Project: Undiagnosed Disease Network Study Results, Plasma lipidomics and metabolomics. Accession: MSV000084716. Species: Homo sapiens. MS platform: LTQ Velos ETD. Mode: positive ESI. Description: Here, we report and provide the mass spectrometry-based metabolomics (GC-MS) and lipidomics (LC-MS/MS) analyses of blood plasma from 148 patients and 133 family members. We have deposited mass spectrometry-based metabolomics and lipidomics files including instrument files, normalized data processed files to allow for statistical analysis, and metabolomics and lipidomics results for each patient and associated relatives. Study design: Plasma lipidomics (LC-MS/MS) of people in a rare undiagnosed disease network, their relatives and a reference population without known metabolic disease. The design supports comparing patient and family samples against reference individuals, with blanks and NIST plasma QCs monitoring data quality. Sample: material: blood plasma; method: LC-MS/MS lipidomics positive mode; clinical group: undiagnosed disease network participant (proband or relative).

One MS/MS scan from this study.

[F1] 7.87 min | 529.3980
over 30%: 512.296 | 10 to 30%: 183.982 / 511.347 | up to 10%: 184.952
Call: Ion formula probably C32H53N2O4+. This scan alone may not settle the call. Much of the strong signal is not assigned to this ion.
